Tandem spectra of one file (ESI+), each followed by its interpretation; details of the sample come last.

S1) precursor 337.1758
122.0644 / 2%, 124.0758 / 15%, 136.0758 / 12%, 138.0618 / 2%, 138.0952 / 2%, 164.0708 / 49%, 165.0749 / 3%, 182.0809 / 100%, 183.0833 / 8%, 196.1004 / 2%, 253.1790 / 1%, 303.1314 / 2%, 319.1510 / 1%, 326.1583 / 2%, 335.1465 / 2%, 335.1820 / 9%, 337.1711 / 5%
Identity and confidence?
Best ion formula, uncertain: C17H25N2O5+. Another ion of the same compound would help confirm this. Confidence 0.86. tR 3.0 min.
Peaks: 124.0758 C7H10NO+; 136.0758 C8H10NO+; 164.0708 C9H10NO2+; 182.0809 C9H12NO3+

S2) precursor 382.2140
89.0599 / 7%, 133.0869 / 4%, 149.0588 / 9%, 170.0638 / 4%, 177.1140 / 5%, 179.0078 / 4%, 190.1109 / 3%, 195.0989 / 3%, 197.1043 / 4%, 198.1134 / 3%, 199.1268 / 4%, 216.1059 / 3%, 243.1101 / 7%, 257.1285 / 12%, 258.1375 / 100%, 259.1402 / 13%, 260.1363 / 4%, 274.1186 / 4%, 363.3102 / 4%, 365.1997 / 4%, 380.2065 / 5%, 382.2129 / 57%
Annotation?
Best ion formula, uncertain: C22H28N3O3+. This scan alone may not settle the call. tR 3.1 min.

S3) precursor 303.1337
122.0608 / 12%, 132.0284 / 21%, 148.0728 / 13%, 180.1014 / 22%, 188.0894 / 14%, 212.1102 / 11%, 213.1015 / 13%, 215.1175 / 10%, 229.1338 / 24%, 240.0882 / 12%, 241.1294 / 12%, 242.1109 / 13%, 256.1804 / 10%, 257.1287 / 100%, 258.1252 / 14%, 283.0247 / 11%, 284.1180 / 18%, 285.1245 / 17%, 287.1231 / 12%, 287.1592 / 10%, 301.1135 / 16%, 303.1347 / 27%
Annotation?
Best ion formula, uncertain: C16H19N2O4+. Confidence 0.88. tR 3.2 min.
Peaks: 122.0608 C7H8NO+; 132.0284 C4H6NO4+; 180.1014 C10H14NO2+; 213.1015 C13H13N2O+; 215.1175 C13H15N2O+; 229.1338 C14H17N2O+; 257.1287 C15H17N2O2+; 285.1245 C16H17N2O3+; 303.1347 C16H19N2O4+ precursor

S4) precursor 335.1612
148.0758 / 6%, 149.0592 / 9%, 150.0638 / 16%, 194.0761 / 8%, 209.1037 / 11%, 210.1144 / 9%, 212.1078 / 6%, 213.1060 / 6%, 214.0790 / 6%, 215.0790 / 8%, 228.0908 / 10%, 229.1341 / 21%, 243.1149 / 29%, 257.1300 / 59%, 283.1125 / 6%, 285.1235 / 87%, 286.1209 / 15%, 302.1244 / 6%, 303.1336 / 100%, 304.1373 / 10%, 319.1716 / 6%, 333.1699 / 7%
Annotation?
Ion C17H23N2O5+, likely [M+H]+ of C17H22N2O5; structure open. Confidence 0.72. tR 3.3 min.
Peaks: 148.0758 C9H10NO+; 149.0592 C9H9O2+; 212.1078 C14H14NO+; 229.1341 C14H17N2O+; 285.1235 C16H17N2O3+; 303.1336 C16H19N2O4+

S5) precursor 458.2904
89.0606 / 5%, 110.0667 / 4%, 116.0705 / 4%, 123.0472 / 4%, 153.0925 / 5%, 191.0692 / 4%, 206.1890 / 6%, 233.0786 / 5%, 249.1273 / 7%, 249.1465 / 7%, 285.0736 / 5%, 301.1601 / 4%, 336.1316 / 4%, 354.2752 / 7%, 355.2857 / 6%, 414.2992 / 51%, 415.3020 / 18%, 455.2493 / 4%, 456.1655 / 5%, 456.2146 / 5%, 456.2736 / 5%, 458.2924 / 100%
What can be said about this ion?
Best ion formula, uncertain: C27H40NO5+. tR 3.3 min.

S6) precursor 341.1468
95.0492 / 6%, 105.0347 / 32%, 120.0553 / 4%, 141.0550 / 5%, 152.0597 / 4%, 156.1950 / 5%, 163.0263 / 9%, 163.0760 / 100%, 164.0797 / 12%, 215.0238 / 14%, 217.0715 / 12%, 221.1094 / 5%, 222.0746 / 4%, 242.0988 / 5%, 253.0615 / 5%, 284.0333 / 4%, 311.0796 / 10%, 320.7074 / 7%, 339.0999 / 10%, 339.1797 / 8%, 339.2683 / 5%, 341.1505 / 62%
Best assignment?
Low-mass fragments fit 141.0550 C7H9O3+, 95.0492 C6H7O+. tR 3.3 min.

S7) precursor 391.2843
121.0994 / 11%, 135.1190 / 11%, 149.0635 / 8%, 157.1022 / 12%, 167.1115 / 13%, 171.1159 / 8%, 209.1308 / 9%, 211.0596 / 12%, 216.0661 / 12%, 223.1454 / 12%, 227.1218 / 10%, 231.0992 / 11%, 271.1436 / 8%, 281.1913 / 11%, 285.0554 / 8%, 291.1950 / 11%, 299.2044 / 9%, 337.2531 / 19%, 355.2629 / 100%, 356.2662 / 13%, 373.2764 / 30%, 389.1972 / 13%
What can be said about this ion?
Composition C24H39O4+; not identified further. tR 3.4 min.

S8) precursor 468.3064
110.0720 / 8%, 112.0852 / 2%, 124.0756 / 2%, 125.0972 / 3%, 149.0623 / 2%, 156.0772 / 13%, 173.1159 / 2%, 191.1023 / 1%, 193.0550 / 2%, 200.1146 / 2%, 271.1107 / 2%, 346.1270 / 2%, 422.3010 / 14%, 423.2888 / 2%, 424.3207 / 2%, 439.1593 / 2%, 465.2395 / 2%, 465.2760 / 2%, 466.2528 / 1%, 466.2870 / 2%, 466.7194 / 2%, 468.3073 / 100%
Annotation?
Best ion formula, uncertain: C24H42N3O6+. Confidence 0.69. tR 3.4 min.
Peaks: 110.0720 C5H8N3+; 124.0756 C7H10NO+; 156.0772 C6H10N3O2+; 191.1023 C7H15N2O4+; 422.3010 C23H40N3O4+; 468.3073 C24H42N3O6+ precursor

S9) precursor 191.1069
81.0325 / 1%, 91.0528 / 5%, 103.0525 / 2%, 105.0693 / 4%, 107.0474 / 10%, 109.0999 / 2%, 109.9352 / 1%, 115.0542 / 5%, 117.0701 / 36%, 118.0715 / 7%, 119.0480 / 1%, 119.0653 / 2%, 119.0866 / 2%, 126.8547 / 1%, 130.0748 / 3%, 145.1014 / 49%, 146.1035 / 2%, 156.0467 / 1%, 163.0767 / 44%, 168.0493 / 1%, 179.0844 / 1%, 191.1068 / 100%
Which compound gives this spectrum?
Composition C12H15O2+; not identified further. This scan alone may not settle the call. Confidence 0.95. tR 3.5 min.
Peaks: 105.0693 C8H9+; 115.0542 C9H7+; 117.0701 C9H9+; 145.1014 C11H13+; 191.1068 C12H15O2+ precursor

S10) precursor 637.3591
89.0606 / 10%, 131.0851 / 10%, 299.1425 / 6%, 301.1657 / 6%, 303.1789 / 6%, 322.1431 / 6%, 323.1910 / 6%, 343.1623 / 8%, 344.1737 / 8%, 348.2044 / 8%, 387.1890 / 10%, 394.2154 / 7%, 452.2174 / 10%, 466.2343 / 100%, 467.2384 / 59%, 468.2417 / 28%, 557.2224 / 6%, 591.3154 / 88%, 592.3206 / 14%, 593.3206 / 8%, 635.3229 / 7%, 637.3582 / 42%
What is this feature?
Best ion formula, uncertain: C35H49N4O7+. tR 3.6 min.

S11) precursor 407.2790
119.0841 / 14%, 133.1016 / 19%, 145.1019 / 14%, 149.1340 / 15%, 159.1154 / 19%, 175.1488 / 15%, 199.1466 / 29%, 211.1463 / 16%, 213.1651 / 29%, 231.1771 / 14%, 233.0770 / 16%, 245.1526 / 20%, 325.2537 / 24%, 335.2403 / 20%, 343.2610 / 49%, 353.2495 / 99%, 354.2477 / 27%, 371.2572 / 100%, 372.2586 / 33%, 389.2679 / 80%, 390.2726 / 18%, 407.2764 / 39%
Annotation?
Composition C24H39O5+; not identified further. This scan alone may not settle the call. tR 3.6 min.

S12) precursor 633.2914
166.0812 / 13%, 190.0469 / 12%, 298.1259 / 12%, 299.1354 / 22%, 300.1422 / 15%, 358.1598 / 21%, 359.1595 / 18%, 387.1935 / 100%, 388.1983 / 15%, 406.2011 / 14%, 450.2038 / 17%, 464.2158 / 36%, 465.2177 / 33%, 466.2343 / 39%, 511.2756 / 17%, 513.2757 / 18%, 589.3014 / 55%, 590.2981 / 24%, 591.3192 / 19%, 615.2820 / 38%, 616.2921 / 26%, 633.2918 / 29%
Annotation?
Mass differences fit H2O to 615.2820, CO2 to 589.3014. Ranked ion formulas (unconfirmed): C34H41N4O8+, score 0.17. tR 3.7 min.

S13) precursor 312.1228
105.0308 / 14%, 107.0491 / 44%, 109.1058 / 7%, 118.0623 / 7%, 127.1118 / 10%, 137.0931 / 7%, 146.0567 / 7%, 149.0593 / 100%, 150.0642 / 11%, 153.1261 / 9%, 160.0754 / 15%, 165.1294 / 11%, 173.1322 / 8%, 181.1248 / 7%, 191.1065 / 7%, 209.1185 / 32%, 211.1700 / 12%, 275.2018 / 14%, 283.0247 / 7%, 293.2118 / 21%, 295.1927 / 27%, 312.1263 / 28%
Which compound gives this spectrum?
Ion C18H18NO4+, likely [M+H]+ of C18H17NO4; structure open. Confidence 0.77. tR 3.7 min.
Peaks: 107.0491 C7H7O+; 149.0593 C9H9O2+; 160.0754 C10H10NO+; 191.1065 C12H15O2+; 312.1263 C18H18NO4+ precursor

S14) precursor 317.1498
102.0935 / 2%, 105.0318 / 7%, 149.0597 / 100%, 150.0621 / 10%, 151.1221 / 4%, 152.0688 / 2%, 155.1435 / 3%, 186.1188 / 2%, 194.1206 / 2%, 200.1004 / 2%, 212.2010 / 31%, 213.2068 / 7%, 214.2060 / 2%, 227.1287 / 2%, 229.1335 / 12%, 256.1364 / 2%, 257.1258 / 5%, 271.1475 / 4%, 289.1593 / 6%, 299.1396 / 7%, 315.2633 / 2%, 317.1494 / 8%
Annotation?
Best ion formula, uncertain: C17H21N2O4+. The call may need more than this one scan. Confidence 0.55. tR 3.9 min.
Peaks: 149.0597 C9H9O2+; 151.1221 C9H15N2+; 229.1335 C14H17N2O+; 299.1396 C17H19N2O3+; 317.1494 C17H21N2O4+ precursor

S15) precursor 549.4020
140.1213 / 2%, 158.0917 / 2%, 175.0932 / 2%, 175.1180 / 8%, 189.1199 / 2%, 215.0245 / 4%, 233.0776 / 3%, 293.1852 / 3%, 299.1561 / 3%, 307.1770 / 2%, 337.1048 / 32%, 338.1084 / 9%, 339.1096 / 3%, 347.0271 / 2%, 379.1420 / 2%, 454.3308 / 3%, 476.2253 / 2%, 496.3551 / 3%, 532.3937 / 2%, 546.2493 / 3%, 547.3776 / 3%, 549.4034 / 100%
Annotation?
Unassigned. tR 4.1 min.

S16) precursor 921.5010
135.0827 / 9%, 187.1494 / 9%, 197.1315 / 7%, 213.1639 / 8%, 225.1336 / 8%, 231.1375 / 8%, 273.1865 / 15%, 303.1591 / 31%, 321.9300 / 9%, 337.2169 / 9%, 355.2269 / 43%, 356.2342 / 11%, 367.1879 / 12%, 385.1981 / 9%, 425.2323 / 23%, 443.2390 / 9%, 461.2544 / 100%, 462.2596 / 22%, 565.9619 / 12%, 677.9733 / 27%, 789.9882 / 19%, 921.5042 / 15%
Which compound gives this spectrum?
Best ion formula, uncertain: C52H73O14+. Confidence 0.77. tR 4.2 min.
Peaks: 213.1639 C16H21+; 225.1336 C9H21O6+; 231.1375 C15H19O2+; 303.1591 C18H23O4+; 337.2169 C23H29O2+; 355.2269 C23H31O3+; 356.2342 C23H32O3+•; 425.2323 C26H33O5+; 461.2544 C26H37O7+; 921.5042 C52H73O14+ precursor

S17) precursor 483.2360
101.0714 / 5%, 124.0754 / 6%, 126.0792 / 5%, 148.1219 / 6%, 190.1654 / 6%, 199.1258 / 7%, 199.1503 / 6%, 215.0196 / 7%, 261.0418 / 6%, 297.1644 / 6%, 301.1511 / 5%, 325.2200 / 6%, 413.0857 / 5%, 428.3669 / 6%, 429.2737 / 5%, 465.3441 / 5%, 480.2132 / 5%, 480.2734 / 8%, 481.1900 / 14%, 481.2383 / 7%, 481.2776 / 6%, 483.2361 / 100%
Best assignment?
Composition C26H36NaO7+; not identified further. Another ion of the same compound would help confirm this. tR 4.2 min.

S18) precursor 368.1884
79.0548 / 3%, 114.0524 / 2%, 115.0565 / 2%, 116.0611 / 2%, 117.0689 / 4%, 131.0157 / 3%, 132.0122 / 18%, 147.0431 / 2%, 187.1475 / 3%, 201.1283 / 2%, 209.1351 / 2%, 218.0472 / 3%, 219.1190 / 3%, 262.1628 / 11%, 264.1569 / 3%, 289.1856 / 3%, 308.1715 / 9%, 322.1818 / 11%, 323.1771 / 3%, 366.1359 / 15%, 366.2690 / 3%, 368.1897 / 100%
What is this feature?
Best ion formula, uncertain: C19H30NO4S+. The call may need more than this one scan. tR 4.2 min.

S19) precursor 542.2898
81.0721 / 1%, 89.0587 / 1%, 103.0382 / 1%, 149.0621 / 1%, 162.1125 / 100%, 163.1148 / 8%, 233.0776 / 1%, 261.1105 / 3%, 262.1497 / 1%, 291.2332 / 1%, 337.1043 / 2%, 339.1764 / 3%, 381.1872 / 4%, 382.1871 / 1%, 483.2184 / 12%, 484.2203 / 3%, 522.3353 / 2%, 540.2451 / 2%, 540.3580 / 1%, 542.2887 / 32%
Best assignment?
Low-mass fragments fit 162.1125 C7H16NO3+. Ranked ion formulas (unconfirmed): C26H44N3O7S+, score 0.11. tR 4.4 min.

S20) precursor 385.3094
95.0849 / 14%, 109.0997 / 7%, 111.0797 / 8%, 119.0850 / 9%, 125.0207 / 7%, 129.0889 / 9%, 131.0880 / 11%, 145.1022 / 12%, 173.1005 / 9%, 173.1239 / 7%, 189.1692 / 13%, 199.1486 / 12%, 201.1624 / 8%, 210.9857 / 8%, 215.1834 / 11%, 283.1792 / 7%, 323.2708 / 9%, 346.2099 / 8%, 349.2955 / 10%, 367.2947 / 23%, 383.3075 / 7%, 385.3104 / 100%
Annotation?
Composition C26H41O2+; not identified further. This scan alone may not settle the call. tR 4.4 min.

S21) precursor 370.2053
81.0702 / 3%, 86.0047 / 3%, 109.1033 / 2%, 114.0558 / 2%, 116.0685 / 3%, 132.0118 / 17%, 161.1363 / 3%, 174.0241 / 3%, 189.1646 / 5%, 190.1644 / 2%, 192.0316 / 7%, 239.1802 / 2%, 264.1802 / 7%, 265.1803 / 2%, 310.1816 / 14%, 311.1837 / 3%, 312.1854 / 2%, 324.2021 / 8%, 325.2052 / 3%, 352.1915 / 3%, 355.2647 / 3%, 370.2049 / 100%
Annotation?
Best ion formula, uncertain: C19H32NO4S+. This scan alone may not settle the call. tR 4.5 min.

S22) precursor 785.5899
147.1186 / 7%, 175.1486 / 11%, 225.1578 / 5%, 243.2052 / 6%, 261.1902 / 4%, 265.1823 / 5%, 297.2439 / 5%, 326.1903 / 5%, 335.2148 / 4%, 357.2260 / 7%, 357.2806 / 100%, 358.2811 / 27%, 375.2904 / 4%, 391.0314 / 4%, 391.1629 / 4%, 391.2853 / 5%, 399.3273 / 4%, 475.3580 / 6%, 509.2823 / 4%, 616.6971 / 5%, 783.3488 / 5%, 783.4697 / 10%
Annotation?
Composition C48H81O8+; not identified further. This scan alone may not settle the call. tR 4.7 min.

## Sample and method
Organism: Homo sapiens
Instrument: maXis
Preparation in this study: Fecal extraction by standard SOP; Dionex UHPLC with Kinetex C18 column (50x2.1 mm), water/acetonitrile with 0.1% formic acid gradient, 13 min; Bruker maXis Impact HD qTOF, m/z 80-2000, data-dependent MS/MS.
Sample: material: feces
Dataset: Danone fermentation study
Repository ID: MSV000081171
